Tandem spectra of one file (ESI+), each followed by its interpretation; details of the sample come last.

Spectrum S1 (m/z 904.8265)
605.5825:100[C40H77O3+] 603.6565:58 577.5972:23 631.5609:22[C41H75O4+] 887.8699:16 604.9279:8 606.3555:4 607.5886:1 887.1482:1 633.6233:1 578.3448:1
Result: C57H110NO6+; most likely C57H106O6 as [M+NH4]+. No structure assigned. A better scan would help confirm this. Confidence 0.93. Eluted at 4276 s.

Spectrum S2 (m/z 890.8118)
591.5679:100[C39H75O3+] 603.5920:48 617.5886:28 577.5872:26[C39H77O2+] 873.8059:16 589.6554:7 575.6064:6 605.5818:6[C40H77O3+] 619.5977:4[C41H79O3+] 592.2919:4 593.5781:4 563.5951:2 604.5544:1 618.3068:1
Result: Best ion formula, uncertain: C56H108NO6+. A better scan would help confirm this. Confidence 0.87. Eluted at 4257 s.

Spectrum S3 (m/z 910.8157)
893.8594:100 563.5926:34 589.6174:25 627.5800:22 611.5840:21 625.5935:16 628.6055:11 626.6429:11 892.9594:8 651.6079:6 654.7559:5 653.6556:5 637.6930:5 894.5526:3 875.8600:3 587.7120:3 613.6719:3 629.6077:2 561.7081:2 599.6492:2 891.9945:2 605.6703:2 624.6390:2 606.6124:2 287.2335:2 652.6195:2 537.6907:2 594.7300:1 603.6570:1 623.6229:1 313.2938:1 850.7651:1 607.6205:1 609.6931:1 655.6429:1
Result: Best ion formula, uncertain: C59H108NO5+. A better scan would help confirm this. Eluted at 4271 s.

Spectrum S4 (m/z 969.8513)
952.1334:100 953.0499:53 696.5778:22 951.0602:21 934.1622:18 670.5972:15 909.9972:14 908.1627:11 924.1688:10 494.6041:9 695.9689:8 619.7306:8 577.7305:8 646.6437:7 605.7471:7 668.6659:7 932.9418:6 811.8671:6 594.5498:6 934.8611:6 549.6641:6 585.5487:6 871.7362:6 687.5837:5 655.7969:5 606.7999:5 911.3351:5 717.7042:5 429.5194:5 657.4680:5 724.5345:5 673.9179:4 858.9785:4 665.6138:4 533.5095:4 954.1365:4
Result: Best ion formula, uncertain: C61H113N2O6+. Another ion of the same compound would help confirm this. Eluted at 4255 s.

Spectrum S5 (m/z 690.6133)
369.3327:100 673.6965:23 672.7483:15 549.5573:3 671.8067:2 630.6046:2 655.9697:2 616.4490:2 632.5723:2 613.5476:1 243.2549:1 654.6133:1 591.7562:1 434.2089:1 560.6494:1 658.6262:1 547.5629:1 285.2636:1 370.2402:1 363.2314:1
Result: Best ion formula, uncertain: C47H80NO2+. A better scan would help confirm this. Some main peaks are unassigned, so the spectrum may be mixed. Eluted at 4273 s.

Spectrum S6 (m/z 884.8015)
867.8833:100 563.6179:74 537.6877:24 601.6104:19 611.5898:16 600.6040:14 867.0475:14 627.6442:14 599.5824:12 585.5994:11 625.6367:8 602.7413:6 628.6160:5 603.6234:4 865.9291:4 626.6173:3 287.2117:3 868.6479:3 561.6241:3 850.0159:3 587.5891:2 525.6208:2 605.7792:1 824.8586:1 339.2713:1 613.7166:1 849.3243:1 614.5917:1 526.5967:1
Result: Best ion formula, uncertain: C57H106NO5+. A better scan would help confirm this. Eluted at 4267 s.

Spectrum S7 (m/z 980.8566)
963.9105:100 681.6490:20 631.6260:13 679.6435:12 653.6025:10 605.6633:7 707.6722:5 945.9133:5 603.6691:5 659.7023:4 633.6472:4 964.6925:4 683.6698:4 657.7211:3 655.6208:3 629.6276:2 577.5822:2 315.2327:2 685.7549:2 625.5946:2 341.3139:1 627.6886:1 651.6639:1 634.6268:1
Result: Best ion formula, uncertain: C63H114NO6+. Some main peaks are unassigned, so the spectrum may be mixed. Eluted at 4275 s.

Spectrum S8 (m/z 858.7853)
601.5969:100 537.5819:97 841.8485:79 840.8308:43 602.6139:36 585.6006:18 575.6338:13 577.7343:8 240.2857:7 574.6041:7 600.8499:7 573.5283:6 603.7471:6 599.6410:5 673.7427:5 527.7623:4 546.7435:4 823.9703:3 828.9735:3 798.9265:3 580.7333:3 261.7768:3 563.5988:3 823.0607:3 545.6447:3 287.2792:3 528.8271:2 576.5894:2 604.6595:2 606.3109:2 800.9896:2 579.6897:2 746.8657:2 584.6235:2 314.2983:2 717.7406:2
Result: Best ion formula, uncertain: C55H104NO5+. A better scan would help confirm this. Eluted at 4268 s.

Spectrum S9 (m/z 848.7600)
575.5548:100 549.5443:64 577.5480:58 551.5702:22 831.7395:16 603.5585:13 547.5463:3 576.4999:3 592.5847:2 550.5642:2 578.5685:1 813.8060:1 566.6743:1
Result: Best ion formula, uncertain: C53H102NO6+. Eluted at 4262 s.

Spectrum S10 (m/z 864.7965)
591.5991:100 577.6107:91 565.6259:64[C39H81O+] 563.6451:11[C40H83+] 847.9010:11 605.6028:7 549.6112:6 593.5964:4 592.3341:4 578.3083:4 551.5936:4 566.2672:3 619.5941:3 579.5891:2
Result: The ion is C54H106NO6+. A better scan would help confirm this. Confidence 0.98. Eluted at 4254 s.

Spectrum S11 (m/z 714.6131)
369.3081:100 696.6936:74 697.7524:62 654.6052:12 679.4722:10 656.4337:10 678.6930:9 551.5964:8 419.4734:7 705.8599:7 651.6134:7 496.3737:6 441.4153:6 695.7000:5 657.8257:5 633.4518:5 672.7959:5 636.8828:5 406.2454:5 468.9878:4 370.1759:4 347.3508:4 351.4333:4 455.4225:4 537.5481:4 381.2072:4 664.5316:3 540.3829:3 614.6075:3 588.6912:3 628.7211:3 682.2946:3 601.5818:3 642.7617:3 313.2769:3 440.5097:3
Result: Best ion formula, uncertain: C49H80NO2+. A better scan would help confirm this. Eluted at 4259 s.

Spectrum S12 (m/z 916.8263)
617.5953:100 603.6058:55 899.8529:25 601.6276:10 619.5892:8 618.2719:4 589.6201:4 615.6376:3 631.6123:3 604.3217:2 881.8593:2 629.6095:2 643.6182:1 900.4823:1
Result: The ion is C58H110NO6+. A better scan would help confirm this. Eluted at 4264 s.

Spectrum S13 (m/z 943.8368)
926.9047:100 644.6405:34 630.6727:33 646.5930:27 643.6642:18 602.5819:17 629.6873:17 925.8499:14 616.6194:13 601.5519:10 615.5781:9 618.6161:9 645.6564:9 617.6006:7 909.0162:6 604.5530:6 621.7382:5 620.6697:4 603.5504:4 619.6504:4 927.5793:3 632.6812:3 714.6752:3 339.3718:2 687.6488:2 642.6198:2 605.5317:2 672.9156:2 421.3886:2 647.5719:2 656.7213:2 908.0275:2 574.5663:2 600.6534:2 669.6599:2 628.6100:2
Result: Best ion formula, uncertain: C59H111N2O6+. Another ion of the same compound would help confirm this. Eluted at 4265 s.

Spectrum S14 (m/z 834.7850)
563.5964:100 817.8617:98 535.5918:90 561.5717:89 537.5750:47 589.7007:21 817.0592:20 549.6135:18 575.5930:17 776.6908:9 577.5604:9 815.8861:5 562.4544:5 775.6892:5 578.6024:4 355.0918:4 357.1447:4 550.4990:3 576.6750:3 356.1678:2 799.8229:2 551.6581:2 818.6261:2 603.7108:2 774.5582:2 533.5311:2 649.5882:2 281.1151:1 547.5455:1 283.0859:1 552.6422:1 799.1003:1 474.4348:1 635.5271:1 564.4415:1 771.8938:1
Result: Best ion formula, uncertain: C53H104NO5+. A better scan would help confirm this. Eluted at 4273 s.

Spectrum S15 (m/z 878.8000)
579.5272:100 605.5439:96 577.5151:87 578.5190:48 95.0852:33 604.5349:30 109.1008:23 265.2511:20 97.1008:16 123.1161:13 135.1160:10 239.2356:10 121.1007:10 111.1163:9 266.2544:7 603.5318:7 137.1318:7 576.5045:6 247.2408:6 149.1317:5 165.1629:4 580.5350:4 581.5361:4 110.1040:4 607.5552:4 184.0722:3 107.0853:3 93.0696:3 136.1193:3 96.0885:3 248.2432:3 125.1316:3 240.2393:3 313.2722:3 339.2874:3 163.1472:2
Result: Best ion formula, uncertain: C55H106NO6+. What was isolated is the M+2 isotope of that ion. Eluted at 4270 s.

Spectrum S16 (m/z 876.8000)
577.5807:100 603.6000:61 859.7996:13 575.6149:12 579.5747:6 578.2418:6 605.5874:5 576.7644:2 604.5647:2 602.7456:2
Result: Best ion formula, uncertain: C55H106NO6+. A better scan would help confirm this. Eluted at 4276 s.

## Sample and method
Organism: Mus musculus
Mass spectrometer: LTQ Orbitrap Velos
Treatment: mock infection (PBS)
Material: lung
Time: 4 days
Method: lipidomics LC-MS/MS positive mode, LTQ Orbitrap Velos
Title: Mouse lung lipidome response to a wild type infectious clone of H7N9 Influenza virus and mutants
